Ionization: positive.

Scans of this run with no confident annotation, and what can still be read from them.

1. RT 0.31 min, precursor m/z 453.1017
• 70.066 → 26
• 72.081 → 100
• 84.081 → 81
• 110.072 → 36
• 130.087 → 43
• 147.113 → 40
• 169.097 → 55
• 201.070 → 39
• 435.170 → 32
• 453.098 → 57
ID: By mass alone: 147.113 C6H15N2O2+, 130.087 C6H12NO2+, 84.081 C5H10N+, 72.081 C4H10N+, 70.066 C4H8N+. Possible markers: 84.081 (lysine or pipecolate immonium), 70.066 (proline immonium). Formula candidates: C14H22N4O11P+ 0.37.

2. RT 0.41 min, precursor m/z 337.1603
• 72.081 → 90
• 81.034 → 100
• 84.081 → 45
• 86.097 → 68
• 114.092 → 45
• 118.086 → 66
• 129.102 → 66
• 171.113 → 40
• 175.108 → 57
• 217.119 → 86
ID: C13H25N2O8+; most likely C13H24N2O8 as [M+H]+. No structure assigned. Likely class: Carboxylic acids and derivatives. Confidence 0.89.
Peak assignments: 72.081 = C4H10N+ | 81.034 = C5H5O+ | 84.081 = C5H10N+ | 86.097 = C5H12N+ | 114.092 = C6H12NO+ | 118.086 = C5H12NO2+ | 129.102 = C6H13N2O+ | 171.113 = C8H15N2O2+ | 175.108 = C7H15N2O3+ | 217.119 = C9H17N2O4+

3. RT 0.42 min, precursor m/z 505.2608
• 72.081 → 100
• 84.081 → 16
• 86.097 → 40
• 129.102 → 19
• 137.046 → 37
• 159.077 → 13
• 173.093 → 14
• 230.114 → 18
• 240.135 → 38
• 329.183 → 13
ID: By mass alone: 137.046 C5H5N4O+, 129.102 C6H13N2O+, 86.097 C5H12N+, 84.081 C5H10N+, 72.081 C4H10N+. Possible markers: 86.097 (leucine or isoleucine immonium), 84.081 (lysine or pipecolate immonium).

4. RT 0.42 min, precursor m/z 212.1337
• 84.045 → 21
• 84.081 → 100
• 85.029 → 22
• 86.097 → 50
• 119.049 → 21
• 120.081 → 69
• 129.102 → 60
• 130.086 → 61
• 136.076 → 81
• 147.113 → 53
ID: No annotation.

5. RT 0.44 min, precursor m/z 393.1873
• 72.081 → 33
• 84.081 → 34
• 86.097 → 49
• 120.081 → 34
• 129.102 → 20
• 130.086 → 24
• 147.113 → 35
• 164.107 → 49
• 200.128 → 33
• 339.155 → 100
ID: C16H29N2O9+; most likely C16H28N2O9 as [M+H]+. No structure assigned. Confidence 0.74.
Peak assignments: 72.081 = C4H10N+ | 84.081 = C5H10N+ | 86.097 = C5H12N+ | 120.081 = C8H10N+ | 129.102 = C6H13N2O+ | 130.086 = C6H12NO2+ | 147.113 = C6H15N2O2+ | 164.107 = C10H14NO+ | 200.128 = C10H18NO3+ | 339.155 = C16H23N2O6+ loss of 3 H2O

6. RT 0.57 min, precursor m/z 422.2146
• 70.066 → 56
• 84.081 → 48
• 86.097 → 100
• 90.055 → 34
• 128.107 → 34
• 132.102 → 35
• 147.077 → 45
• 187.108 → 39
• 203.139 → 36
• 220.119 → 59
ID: By mass alone: 147.077 C5H11N2O3+, 132.102 C6H14NO2+, 128.107 C7H14NO+, 90.055 C3H8NO2+, 86.097 C5H12N+, 84.081 C5H10N+, 70.066 C4H8N+. Possible markers: 86.097 (leucine or isoleucine immonium), 84.081 (lysine or pipecolate immonium), 70.066 (proline immonium).

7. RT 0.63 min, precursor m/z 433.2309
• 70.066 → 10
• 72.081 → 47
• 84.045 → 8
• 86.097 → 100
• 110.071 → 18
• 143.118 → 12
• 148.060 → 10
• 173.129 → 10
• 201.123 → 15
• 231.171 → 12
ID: C18H33N4O8+; most likely C18H32N4O8 as [M+H]+. No structure assigned. Confidence 0.84.
Peak assignments: 70.066 = C4H8N+ | 72.081 = C4H10N+ | 84.045 = C4H6NO+ | 86.097 = C5H12N+ | 110.071 = C5H8N3+ | 143.118 = C7H15N2O+ | 148.060 = C5H10NO4+ | 173.129 = C8H17N2O2+ | 201.123 = C9H17N2O3+ | 231.171 = C11H23N2O3+

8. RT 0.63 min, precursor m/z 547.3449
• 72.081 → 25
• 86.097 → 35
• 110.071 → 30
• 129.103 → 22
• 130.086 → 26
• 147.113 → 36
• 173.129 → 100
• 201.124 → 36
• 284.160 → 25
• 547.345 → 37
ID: Ion formula probably C24H47N6O8+. Confidence 0.65.
Peak assignments: 72.081 = C4H10N+ | 86.097 = C5H12N+ | 110.071 = C5H8N3+ | 129.103 = C6H13N2O+ | 130.086 = C6H12NO2+ | 147.113 = C6H15N2O2+ | 173.129 = C8H17N2O2+ | 201.124 = C9H17N2O3+ | 284.160 = C13H22N3O4+ | 547.345 = C24H47N6O8+ (precursor)

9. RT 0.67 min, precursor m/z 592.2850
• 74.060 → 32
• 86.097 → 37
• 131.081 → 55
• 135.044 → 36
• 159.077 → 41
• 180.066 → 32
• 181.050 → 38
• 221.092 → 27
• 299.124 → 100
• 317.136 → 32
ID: By mass alone: 159.077 C6H11N2O3+, 131.081 C5H11N2O2+, 86.097 C5H12N+, 74.060 C3H8NO+. Possible markers: 86.097 (leucine or isoleucine immonium).

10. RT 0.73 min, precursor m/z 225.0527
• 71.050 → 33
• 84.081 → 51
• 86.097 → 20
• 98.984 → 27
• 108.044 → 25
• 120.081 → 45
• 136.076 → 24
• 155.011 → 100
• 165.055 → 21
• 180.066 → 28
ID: By mass alone: 136.076 C8H10NO+, 120.081 C8H10N+, 108.044 C6H6NO+, 86.097 C5H12N+, 84.081 C5H10N+, 71.050 C4H7O+. Possible markers: 136.076 (tyrosine immonium), 120.081 (phenylalanine immonium), 86.097 (leucine or isoleucine immonium).

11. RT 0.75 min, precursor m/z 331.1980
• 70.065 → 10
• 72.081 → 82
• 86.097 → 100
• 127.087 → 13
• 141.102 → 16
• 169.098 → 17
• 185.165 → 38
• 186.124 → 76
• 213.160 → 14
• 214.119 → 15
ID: [M+H]+ of C14H26N4O5; a weak lead is Asn-Val-Val, CC(C)C(NC(=O)C(NC(=O)C(N)CC(N)=O)C(C)C)C(=O)O or something close to it. Likely class: Polypeptides. Confidence 0.52.
Peak assignments: 70.065 = C4H8N+ | 72.081 = C4H10N+ | 86.097 = C5H12N+ | 127.087 = C6H11N2O+ | 141.102 = C7H13N2O+ | 169.098 = C8H13N2O2+ | 185.165 = C10H21N2O+ | 186.124 = C8H16N3O2+ | 213.160 = C11H21N2O2+ | 214.119 = C9H16N3O3+
Possible structures for C14H26N4O5 [M+H]+ (probability): Asn-Val-Val, CC(C)C(NC(=O)C(NC(=O)C(N)CC(N)=O)C(C)C)C(=O)O 0.37 | none of these 0.63

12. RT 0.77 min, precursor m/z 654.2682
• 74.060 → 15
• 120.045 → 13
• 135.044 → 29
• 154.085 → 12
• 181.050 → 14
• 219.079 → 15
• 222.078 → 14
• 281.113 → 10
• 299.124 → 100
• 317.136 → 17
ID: By mass alone: 74.060 C3H8NO+.

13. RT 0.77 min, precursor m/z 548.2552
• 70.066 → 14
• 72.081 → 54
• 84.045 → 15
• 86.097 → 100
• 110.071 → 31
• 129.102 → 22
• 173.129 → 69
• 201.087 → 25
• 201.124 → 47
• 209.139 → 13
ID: C22H38N5O11+; most likely C22H37N5O11 as [M+H]+. No structure assigned. This scan alone may not settle the call. Confidence 0.84.
Peak assignments: 70.066 = C4H8N+ | 72.081 = C4H10N+ | 84.045 = C4H6NO+ | 86.097 = C5H12N+ | 110.071 = C5H8N3+ | 129.102 = C6H13N2O+ | 173.129 = C8H17N2O2+ | 201.087 = C8H13N2O4+ | 201.124 = C9H17N2O3+

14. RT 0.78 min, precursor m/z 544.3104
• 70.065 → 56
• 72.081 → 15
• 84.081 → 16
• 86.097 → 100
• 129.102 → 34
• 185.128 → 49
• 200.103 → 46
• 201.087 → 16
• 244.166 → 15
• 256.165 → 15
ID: By mass alone: 86.097 C5H12N+, 84.081 C5H10N+, 72.081 C4H10N+, 70.065 C4H8N+. Possible markers: 86.097 (leucine or isoleucine immonium), 84.081 (lysine or pipecolate immonium), 70.065 (proline immonium).

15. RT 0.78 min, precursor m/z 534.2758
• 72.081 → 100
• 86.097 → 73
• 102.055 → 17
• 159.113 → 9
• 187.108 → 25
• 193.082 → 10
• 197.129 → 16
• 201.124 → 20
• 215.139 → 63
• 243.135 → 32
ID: By mass alone: 159.113 C7H15N2O2+, 102.055 C4H8NO2+, 86.097 C5H12N+, 72.081 C4H10N+. Possible markers: 86.097 (leucine or isoleucine immonium).

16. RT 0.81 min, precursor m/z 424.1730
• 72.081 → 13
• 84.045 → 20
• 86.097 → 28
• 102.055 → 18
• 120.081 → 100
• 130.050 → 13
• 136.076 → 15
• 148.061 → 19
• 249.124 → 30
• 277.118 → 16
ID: [M+H]+ of C19H25N3O8; a weak lead is Phe-Glu-Glu, NC(Cc1ccccc1)C(=O)NC(CCC(=O)O)C(=O)NC(CCC(=O)O)C(=O)O or something close to it. Confidence 0.52.
Peak assignments: 72.081 = C4H10N+ | 84.045 = C4H6NO+ | 86.097 = C5H12N+ | 102.055 = C4H8NO2+ | 120.081 = C8H10N+ | 130.050 = C5H8NO3+ | 136.076 = C8H10NO+ | 148.061 = C5H10NO4+ | 249.124 = C13H17N2O3+ | 277.118 = C14H17N2O4+
Possible structures for C19H25N3O8 [M+H]+ (probability): Phe-Glu-Glu, NC(Cc1ccccc1)C(=O)NC(CCC(=O)O)C(=O)NC(CCC(=O)O)C(=O)O 0.39 | Glu-Phe-Glu, NC(CCC(=O)O)C(=O)NC(Cc1ccccc1)C(=O)NC(CCC(=O)O)C(=O)O 0.09 | none of these 0.52

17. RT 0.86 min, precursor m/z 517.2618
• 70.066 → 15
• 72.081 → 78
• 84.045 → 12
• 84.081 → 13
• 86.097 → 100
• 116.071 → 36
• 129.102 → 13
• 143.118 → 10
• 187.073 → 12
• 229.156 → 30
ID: Ion formula probably C21H37N6O9+. This spectrum alone may not be enough to confirm it. Confidence 0.57.
Peak assignments: 70.066 = C4H8N+ | 72.081 = C4H10N+ | 84.045 = C4H6NO+ | 84.081 = C5H10N+ | 86.097 = C5H12N+ | 116.071 = C5H10NO2+ | 129.102 = C6H13N2O+ | 143.118 = C7H15N2O+ | 187.073 = C8H7N6+ | 229.156 = C11H21N2O3+

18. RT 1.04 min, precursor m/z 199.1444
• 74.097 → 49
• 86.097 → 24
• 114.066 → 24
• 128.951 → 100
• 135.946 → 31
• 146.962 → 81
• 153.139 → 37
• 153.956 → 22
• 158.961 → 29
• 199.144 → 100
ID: Ion formula probably C10H19N2O2+. Another ion of the same compound would help confirm this. Much of the strong signal is not assigned to this ion.

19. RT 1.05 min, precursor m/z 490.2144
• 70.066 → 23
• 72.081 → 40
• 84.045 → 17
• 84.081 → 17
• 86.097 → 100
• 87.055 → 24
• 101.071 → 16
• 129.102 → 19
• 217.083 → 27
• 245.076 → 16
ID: Ion formula probably C19H32N5O10+. Confidence 0.68.
Peak assignments: 70.066 = C4H8N+ | 72.081 = C4H10N+ | 84.045 = C4H6NO+ | 84.081 = C5H10N+ | 86.097 = C5H12N+ | 87.055 = C3H7N2O+ | 101.071 = C4H9N2O+ | 129.102 = C6H13N2O+ | 217.083 = C8H13N2O5+

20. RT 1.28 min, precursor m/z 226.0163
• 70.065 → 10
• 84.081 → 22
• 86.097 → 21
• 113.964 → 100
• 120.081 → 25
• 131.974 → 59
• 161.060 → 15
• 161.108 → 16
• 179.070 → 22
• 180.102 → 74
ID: Unassigned.

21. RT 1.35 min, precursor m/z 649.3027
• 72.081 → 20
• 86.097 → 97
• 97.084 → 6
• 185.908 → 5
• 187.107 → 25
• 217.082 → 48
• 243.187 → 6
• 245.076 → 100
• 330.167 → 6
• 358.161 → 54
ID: C26H45N6O13+; most likely C26H44N6O13 as [M+H]+. No structure assigned. Likely class: Polypeptides. Confidence 0.90.
Peak assignments: 72.081 = C4H10N+ | 86.097 = C5H12N+ | 217.082 = C8H13N2O5+ | 243.187 = C16H23N2+ | 245.076 = C9H13N2O6+ | 330.167 = C14H24N3O6+ | 358.161 = C15H24N3O7+

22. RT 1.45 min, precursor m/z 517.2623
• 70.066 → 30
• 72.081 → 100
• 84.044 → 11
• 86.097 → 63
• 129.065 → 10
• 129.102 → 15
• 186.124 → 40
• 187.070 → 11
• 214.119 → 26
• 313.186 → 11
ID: By mass alone: 129.065 C5H9N2O2+, 86.097 C5H12N+, 84.044 C4H6NO+, 72.081 C4H10N+, 70.066 C4H8N+. Possible markers: 86.097 (leucine or isoleucine immonium), 70.066 (proline immonium).

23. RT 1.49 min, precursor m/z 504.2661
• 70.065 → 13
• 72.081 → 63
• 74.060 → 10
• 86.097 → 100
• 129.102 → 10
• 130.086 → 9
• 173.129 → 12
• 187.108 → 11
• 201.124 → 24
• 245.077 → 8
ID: By mass alone: 173.129 C8H17N2O2+, 86.097 C5H12N+, 74.060 C3H8NO+, 72.081 C4H10N+, 70.065 C4H8N+. Possible markers: 86.097 (leucine or isoleucine immonium). Formula candidates: C21H38N5O9+ 0.08.

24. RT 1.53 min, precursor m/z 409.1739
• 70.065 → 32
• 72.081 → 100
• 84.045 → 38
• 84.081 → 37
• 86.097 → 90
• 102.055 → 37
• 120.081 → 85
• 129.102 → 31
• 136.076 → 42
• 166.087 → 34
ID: By mass alone: 129.102 C6H13N2O+, 120.081 C8H10N+, 102.055 C4H8NO2+, 86.097 C5H12N+, 84.081 C5H10N+, 84.045 C4H6NO+, 72.081 C4H10N+, 70.065 C4H8N+. Possible markers: 120.081 (phenylalanine immonium), 86.097 (leucine or isoleucine immonium), 84.081 (lysine or pipecolate immonium).

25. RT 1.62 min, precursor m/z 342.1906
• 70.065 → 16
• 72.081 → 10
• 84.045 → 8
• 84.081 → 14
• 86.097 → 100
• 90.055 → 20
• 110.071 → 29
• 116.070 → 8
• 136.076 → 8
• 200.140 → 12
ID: By mass alone: 116.070 C5H10NO2+, 110.071 C5H8N3+, 90.055 C3H8NO2+, 86.097 C5H12N+, 84.081 C5H10N+, 84.045 C4H6NO+, 72.081 C4H10N+, 70.065 C4H8N+. Possible markers: 110.071 (histidine immonium), 86.097 (leucine or isoleucine immonium), 70.065 (proline immonium). Formula candidates: C17H28NO6+ 0.38.

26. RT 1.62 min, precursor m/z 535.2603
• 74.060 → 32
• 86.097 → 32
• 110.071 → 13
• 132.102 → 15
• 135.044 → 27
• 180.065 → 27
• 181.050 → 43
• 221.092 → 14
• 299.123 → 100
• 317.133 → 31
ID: By mass alone: 132.102 C6H14NO2+, 110.071 C5H8N3+, 86.097 C5H12N+, 74.060 C3H8NO+. Possible markers: 86.097 (leucine or isoleucine immonium).

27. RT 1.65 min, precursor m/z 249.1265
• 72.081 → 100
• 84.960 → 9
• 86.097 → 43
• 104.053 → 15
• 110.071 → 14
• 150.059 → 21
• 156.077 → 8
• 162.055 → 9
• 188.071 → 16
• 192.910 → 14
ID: C10H21N2O3S+; most likely C10H20N2O3S as [M+H]+. No structure assigned. Likely class: Carboxylic acids and derivatives. Confidence 0.97.
Peak assignments: 72.081 = C4H10N+ | 86.097 = C5H12N+ | 104.053 = C4H10NS+ | 150.059 = C5H12NO2S+ loss of C5H9NO
Possible structures for C10H20N2O3S [M+H]+ (probability): CSCCC(NC(=O)C(N)C(C)C)C(=O)O 0.30 | none of these 0.70

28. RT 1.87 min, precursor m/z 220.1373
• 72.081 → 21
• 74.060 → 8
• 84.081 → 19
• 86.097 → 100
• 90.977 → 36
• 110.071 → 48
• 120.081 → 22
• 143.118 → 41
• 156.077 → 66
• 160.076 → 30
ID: By mass alone: 86.097 C5H12N+, 84.081 C5H10N+, 74.060 C3H8NO+, 72.081 C4H10N+. Possible markers: 86.097 (leucine or isoleucine immonium), 84.081 (lysine or pipecolate immonium).

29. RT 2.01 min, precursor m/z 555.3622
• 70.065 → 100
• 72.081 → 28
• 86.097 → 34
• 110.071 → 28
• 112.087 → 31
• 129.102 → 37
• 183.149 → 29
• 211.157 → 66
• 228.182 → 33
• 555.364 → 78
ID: C25H47N8O6+; most likely C25H46N8O6 as [M+H]+. No structure assigned. Likely class: Polypeptides. Confidence 0.85.
Peak assignments: 70.065 = C4H8N+ | 72.081 = C4H10N+ | 86.097 = C5H12N+ | 110.071 = C5H8N3+ | 112.087 = C5H10N3+ | 129.102 = C6H13N2O+ | 183.149 = C10H19N2O+ | 228.182 = C10H22N5O+ | 555.364 = C25H47N8O6+ (precursor)

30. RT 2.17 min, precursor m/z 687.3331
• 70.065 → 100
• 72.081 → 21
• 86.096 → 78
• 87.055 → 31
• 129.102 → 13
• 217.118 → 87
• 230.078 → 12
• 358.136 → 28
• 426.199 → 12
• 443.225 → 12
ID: C28H47N8O12+; most likely C28H46N8O12 as [M+H]+. No structure assigned. Confidence 0.86.
Peak assignments: 70.065 = C4H8N+ | 72.081 = C4H10N+ | 86.096 = C5H12N+ | 87.055 = C3H7N2O+ | 129.102 = C6H13N2O+ | 217.118 = C9H17N2O4+

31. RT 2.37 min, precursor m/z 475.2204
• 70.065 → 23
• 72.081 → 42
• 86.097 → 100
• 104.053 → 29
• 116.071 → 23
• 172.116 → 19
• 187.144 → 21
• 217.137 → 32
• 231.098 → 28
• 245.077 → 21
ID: By mass alone: 116.071 C5H10NO2+, 86.097 C5H12N+, 72.081 C4H10N+, 70.065 C4H8N+. Possible markers: 86.097 (leucine or isoleucine immonium), 70.065 (proline immonium).

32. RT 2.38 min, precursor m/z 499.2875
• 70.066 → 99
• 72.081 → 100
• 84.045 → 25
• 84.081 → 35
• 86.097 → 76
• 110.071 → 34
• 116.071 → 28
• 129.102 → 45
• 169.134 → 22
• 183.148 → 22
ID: C22H39N6O7+; most likely C22H38N6O7 as [M+H]+. No structure assigned. Confidence 0.79.
Peak assignments: 70.066 = C4H8N+ | 72.081 = C4H10N+ | 84.045 = C4H6NO+ | 84.081 = C5H10N+ | 86.097 = C5H12N+ | 110.071 = C5H8N3+ | 116.071 = C5H10NO2+ | 129.102 = C6H13N2O+ | 169.134 = C9H17N2O+
Possible structures for C22H38N6O7 [M+H]+ (probability): CC(C)C(NC(=O)C(N)CCC(N)=O)C(=O)NCC(=O)NC(C(=O)N1CCCC1C(=O)O)C(C)C (in silico) 0.11 | none of these 0.89

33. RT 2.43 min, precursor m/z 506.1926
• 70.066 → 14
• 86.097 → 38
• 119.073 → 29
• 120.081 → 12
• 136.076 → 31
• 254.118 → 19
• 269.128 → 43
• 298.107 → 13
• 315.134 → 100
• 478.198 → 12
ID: C27H28N3O7+; most likely C27H27N3O7 as [M+H]+. No structure assigned. Confidence 0.87.
Peak assignments: 70.066 = C4H8N+ | 86.097 = C5H12N+ | 119.073 = C8H9N+• | 120.081 = C8H10N+ | 136.076 = C8H10NO+ | 254.118 = C16H16NO2+ | 269.128 = C16H17N2O2+ | 298.107 = C17H16NO4+ | 315.134 = C17H19N2O4+ | 478.198 = C26H28N3O6+ loss of CO

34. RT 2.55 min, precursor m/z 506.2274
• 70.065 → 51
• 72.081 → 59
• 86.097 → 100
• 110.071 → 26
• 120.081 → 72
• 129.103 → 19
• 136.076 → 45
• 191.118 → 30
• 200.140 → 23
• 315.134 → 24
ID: By mass alone: 136.076 C8H10NO+, 129.103 C6H13N2O+, 120.081 C8H10N+, 86.097 C5H12N+, 72.081 C4H10N+, 70.065 C4H8N+. Possible markers: 136.076 (tyrosine immonium), 120.081 (phenylalanine immonium), 86.097 (leucine or isoleucine immonium).
